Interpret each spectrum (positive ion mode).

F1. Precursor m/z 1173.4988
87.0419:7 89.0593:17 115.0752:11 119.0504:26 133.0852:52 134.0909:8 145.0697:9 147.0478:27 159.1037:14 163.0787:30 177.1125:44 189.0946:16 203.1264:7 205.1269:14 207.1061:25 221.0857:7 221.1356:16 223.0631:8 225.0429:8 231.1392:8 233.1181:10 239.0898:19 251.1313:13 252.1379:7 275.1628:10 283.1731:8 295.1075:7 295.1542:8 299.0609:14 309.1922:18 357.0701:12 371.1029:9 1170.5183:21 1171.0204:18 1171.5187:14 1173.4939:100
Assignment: By mass alone: 89.0593 C4H9O2+.

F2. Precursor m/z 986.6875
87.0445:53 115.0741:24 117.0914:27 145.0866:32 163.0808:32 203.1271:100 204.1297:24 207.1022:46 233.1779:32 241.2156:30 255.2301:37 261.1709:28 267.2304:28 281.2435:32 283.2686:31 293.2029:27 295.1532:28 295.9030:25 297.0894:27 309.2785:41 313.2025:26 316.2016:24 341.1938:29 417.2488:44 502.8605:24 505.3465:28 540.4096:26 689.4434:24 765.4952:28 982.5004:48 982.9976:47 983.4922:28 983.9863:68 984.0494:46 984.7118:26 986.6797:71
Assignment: By mass alone: 145.0866 C7H13O3+, 117.0914 C6H13O2+, 87.0445 C4H7O2+.

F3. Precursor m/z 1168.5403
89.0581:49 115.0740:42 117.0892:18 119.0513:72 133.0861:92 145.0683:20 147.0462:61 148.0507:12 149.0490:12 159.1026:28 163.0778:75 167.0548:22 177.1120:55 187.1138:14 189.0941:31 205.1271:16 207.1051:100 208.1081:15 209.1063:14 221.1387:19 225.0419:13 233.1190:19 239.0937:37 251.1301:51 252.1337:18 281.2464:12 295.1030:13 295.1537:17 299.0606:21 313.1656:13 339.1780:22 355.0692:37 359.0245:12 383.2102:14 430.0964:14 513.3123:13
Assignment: By mass alone: 159.1026 C8H15O3+.

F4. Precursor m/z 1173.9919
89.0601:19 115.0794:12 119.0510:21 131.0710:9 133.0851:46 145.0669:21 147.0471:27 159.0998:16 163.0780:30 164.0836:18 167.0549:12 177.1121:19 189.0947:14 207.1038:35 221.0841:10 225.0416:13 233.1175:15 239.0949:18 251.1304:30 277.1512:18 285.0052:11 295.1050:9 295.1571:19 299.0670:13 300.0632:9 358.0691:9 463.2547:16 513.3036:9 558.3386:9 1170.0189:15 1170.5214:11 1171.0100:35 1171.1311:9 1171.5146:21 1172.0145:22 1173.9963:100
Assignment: By mass alone: 131.0710 C6H11O3+, 89.0601 C4H9O2+.

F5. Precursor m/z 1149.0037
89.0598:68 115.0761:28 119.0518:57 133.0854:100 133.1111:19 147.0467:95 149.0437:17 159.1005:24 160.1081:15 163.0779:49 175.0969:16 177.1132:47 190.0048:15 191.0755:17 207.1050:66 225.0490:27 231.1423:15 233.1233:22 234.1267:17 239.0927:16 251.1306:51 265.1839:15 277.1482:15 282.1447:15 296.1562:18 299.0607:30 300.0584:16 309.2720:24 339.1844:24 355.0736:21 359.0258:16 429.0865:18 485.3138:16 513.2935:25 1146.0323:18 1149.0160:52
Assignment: By mass alone: 115.0761 C6H11O2+, 89.0598 C4H9O2+.

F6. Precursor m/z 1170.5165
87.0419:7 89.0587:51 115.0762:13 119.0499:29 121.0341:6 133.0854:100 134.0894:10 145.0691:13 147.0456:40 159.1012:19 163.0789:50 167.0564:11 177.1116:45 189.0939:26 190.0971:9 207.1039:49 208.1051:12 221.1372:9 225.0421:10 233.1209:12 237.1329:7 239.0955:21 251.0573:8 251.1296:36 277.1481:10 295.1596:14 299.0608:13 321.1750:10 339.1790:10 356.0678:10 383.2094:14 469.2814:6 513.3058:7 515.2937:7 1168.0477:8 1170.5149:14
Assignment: By mass alone: 115.0762 C6H11O2+, 89.0587 C4H9O2+.

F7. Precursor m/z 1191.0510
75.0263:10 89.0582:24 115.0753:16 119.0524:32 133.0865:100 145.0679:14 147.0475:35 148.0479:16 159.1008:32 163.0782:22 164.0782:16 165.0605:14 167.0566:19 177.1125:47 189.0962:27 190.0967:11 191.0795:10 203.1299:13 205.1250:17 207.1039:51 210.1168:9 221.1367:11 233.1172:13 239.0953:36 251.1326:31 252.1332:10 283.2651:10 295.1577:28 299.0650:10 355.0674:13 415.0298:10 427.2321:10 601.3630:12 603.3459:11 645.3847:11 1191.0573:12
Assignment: By mass alone: 133.0865 C6H13O3+.

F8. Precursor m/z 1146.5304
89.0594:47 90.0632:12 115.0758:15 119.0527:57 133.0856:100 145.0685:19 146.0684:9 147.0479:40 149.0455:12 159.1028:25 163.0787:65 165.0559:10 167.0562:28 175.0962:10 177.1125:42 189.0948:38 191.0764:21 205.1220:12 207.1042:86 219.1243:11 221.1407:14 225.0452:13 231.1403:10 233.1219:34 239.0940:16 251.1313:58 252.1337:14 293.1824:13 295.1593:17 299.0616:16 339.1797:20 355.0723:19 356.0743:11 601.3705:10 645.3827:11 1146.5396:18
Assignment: By mass alone: 115.0758 C6H11O2+, 89.0594 C4H9O2+.

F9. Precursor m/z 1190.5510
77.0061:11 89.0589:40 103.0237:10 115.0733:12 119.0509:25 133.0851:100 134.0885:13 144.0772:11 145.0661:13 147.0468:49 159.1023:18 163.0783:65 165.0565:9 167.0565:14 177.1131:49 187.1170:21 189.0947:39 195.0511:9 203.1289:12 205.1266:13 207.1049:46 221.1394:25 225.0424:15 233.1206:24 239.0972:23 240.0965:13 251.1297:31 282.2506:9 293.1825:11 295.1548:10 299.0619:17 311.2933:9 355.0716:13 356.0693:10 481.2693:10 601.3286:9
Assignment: By mass alone: 159.1023 C8H15O3+, 89.0589 C4H9O2+.

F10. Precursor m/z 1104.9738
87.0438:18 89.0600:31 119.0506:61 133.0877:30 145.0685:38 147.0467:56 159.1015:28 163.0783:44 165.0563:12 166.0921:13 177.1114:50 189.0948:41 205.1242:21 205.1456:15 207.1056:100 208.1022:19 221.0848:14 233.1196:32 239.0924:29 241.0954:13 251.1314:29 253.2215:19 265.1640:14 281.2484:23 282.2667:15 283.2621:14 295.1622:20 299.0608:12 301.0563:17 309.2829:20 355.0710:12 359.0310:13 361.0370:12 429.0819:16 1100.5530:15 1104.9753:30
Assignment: By mass alone: 89.0600 C4H9O2+, 87.0438 C4H7O2+.

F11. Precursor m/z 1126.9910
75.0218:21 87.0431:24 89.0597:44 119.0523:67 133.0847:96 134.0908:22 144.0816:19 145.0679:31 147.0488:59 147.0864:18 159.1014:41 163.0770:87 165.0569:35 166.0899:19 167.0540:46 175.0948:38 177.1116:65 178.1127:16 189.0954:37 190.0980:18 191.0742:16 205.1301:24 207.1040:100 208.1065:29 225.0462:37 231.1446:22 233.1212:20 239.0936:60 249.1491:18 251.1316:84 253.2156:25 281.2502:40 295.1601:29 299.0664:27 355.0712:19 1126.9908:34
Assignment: By mass alone: 144.0816 C10H10N+, 89.0597 C4H9O2+, 87.0431 C4H7O2+.

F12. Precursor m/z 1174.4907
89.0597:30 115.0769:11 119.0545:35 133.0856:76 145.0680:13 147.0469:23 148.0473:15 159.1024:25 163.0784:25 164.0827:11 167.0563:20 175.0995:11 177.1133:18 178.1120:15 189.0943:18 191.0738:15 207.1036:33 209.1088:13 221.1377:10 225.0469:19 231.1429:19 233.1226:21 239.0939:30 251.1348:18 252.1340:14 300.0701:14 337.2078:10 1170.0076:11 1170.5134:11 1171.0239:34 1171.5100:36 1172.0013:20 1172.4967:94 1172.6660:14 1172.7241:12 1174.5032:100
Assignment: By mass alone: 159.1024 C8H15O3+, 89.0597 C4H9O2+.

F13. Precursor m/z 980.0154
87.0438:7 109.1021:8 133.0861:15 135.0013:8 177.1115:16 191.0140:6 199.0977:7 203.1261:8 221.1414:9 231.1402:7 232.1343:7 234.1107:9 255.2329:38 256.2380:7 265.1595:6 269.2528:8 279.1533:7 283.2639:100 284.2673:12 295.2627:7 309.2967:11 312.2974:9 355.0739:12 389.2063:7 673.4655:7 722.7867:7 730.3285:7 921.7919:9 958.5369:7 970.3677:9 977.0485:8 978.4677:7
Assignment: By mass alone: 109.1021 C8H13+, 87.0438 C4H7O2+.

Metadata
Source: Homo sapiens
MS platform: maXis
Preparation in this study: Skin sampled with 50% ethanol-soaked cotton swabs, extracted with 100% methanol, internal standards sulfamethizole and sulfachloropyridazine; reverse-phase C18 LC-MS, ESI positive, maXis Impact HD.
Treatment: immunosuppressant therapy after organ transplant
Clinical group: transplant recipients, chronic illness
Time: lab visit
Material: axilla skin swab
Extract: methanol 100%
Method: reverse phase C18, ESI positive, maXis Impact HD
Side: Left
Dataset: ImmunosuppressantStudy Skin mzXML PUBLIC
